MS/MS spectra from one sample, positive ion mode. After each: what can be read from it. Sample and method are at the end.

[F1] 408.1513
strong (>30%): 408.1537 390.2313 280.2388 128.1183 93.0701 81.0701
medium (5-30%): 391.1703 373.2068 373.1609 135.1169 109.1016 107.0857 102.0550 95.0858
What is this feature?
Best ion formula, uncertain: C17H30NO6S2+. Retention 7.4 min.

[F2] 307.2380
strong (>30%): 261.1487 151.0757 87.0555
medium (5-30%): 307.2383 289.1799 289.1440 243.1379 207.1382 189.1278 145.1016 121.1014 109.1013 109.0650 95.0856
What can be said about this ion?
Best ion formula, uncertain: C18H31N2O2+. (p = 0.53). Retention 6.9 min.
Fragment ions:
87.0555: C3H7N2O+
95.0856: C7H11+
109.0650: C7H9O+
109.1013: C8H13+
121.1014: C9H13+
145.1016: C11H13+
151.0757: C9H11O2+
189.1278: C13H17O+
207.1382: C13H19O2+
307.2383: precursor

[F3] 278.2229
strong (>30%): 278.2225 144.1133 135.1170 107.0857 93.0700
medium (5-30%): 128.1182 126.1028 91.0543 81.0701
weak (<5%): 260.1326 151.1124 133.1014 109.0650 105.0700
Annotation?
Best ion formula, uncertain: C16H28N3O+. (p = 0.63). Retention 7.0 min.
Fragment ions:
81.0701: C6H9+
91.0543: C7H7+
93.0700: C7H9+
105.0700: C8H9+
107.0857: C8H11+
126.1028: C6H12N3+
128.1182: C6H14N3+
133.1014: C10H13+
135.1170: C10H15+
144.1133: C6H14N3O+
151.1124: C10H15O+
278.2225: precursor

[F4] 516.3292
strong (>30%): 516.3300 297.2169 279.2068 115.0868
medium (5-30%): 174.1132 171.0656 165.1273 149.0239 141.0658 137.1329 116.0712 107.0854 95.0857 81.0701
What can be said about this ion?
Low-mass fragments fit 174.1132 C8H16NO3+, 171.0656 C8H11O4+, 165.1273 C11H17O+, 141.0658 C6H9N2O2+, 137.1329 C10H17+, 116.0712 C5H10NO2+, 115.0868 C5H11N2O+, 107.0854 C8H11+, 95.0857 C7H11+, 81.0701 C6H9+. Formula candidates: C25H46N3O8+ (100% of fragment height). Retention 7.2 min.

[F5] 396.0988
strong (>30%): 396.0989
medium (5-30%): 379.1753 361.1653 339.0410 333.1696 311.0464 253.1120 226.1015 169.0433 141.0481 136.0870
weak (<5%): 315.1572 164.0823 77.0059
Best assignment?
Low-mass fragments fit 136.0870 C7H10N3+. Retention 6.9 min.

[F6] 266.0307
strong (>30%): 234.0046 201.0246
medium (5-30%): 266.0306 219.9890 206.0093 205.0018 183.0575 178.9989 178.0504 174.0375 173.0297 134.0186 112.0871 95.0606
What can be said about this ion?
C12H12NO2S2+; most likely C12H11NO2S2 as [M+H]+. No structure assigned. (p = 0.83). Retention 7.1 min.
Fragment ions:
173.0297: C10H7NS+•
174.0375: C10H8NS+ loss of C2H4O2S
178.9989: C9H7S2+ loss of C3H5NO2
201.0246: C11H7NOS+•
206.0093: C10H8NS2+ loss of C2H4O2
219.9890: C10H6NOS2+ loss of C2H6O
234.0046: C11H8NOS2+ loss of CH4O
266.0306: precursor

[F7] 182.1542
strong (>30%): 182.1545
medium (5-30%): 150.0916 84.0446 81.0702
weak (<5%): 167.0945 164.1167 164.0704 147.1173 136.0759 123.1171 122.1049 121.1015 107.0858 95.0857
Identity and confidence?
C11H20NO+; most likely C11H19NO as [M+H]+. No structure assigned. (p = 0.83). Retention 7.1 min.
Fragment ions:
81.0702: C6H9+
84.0446: C4H6NO+ loss of C7H14
95.0857: C7H11+ loss of C4H9NO
107.0858: C8H11+ loss of C3H9NO
121.1015: C9H13+ loss of C2H7NO
123.1171: C9H15+ loss of C2H5NO
147.1173: C11H15+ loss of H2O + NH3
182.1545: precursor

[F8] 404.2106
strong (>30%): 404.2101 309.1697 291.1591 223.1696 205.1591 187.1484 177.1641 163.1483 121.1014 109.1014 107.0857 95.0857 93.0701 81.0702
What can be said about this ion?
Formula candidates: C19H34NO6S+ (100% of fragment height). If C19H34NO6S+: fragment formulas: 309.1697 C17H25O5+, 291.1591 C17H23O4+, 223.1696 C14H23O2+, 205.1591 C14H21O+, 187.1484 C14H19+, 177.1641 C13H21+, 163.1483 C12H19+, 121.1014 C9H13+, 109.1014 C8H13+, 107.0857 C8H11+, 95.0857 C7H11+, 93.0701 C7H9+, 81.0702 C6H9+. Retention 7.0 min.

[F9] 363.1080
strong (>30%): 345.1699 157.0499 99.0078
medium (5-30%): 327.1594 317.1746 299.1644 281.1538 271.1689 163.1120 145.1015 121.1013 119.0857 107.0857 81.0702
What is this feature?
Low-mass fragments fit 163.1120 C11H15O+, 157.0499 C7H9O4+, 145.1015 C11H13+, 121.1013 C9H13+, 119.0857 C9H11+, 107.0857 C8H11+, 99.0078 C4H3O3+, 81.0702 C6H9+. Retention 7.0 min.

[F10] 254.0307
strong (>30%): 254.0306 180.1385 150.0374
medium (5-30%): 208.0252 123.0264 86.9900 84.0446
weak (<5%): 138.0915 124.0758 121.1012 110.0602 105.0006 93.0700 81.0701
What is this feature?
Best ion formula, uncertain: C11H12NO2S2+. (p = 0.55). Retention 7.0 min.
Fragment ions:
84.0446: C4H6NO+
86.9900: C3H3OS+
105.0006: C3H5O2S+
123.0264: C7H7S+
150.0374: C8H8NS+
208.0252: C10H10NS2+ loss of CH2O2
254.0306: precursor

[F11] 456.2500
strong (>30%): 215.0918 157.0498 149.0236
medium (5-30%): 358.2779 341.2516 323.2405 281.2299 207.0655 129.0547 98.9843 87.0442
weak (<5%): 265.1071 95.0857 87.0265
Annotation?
Best ion formula, uncertain: C25H34N3O5+. (p = 0.64). Retention 7.6 min.
Fragment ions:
87.0442: C4H7O2+
95.0857: C7H11+
129.0547: C6H9O3+
149.0236: C8H5O3+
157.0498: C7H9O4+
207.0655: C11H11O4+
215.0918: C10H15O5+
265.1071: C14H17O5+

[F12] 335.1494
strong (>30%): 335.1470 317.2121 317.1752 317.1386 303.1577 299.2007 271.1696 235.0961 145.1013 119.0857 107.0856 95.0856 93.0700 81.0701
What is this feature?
The ion is C18H23O6+. This scan alone may not settle the call. (p = 0.97). Retention 7.1 min.
Fragment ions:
81.0701: C6H9+
93.0700: C7H9+
95.0856: C7H11+
107.0856: C8H11+
119.0857: C9H11+
145.1013: C11H13+
235.0961: C13H15O4+
317.1386: C18H21O5+ loss of H2O
335.1470: precursor

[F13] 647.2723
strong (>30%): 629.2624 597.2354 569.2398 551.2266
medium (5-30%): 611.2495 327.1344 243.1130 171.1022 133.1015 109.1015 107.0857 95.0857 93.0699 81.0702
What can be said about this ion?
Best ion formula, uncertain: C34H39N4O9+. (p = 0.80). Retention 7.6 min.
Fragment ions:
81.0702: C6H9+
93.0699: C7H9+
95.0857: C7H11+
107.0857: C8H11+
109.1015: C8H13+
133.1015: C10H13+
171.1022: C9H15O3+
243.1130: C14H15N2O2+
327.1344: C18H19N2O4+
551.2266: C29H33N3O8+•
569.2398: C32H33N4O6+ loss of C2H6O3
597.2354: C33H33N4O7+ loss of CH6O2
611.2495: C34H35N4O7+ loss of 2 H2O
629.2624: C34H37N4O8+ loss of H2O

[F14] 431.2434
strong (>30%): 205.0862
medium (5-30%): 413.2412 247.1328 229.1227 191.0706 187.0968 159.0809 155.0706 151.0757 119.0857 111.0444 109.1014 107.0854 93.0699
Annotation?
Best ion formula, uncertain: C25H35O6+. (p = 0.81). Retention 7.2 min.
Fragment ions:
93.0699: C7H9+
107.0854: C8H11+
109.1014: C8H13+
111.0444: C6H7O2+
119.0857: C9H11+
151.0757: C9H11O2+
155.0706: C8H11O3+
159.0809: C11H11O+
187.0968: C9H15O4+
191.0706: C11H11O3+
205.0862: C12H13O3+
229.1227: C15H17O2+
247.1328: C15H19O3+

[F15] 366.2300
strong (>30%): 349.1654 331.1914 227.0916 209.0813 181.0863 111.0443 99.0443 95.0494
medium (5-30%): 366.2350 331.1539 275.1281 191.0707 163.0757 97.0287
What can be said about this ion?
Low-mass fragments fit 111.0443 C6H7O2+, 99.0443 C5H7O2+, 97.0287 C5H5O2+, 95.0494 C6H7O+. Retention 6.9 min.

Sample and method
Source given for the study: environmental samples
Instrument: Q Exactive
Extract: solid-phase extraction (PPL)
Material: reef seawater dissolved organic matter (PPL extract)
Setting: coral reef, Moorea
Dataset: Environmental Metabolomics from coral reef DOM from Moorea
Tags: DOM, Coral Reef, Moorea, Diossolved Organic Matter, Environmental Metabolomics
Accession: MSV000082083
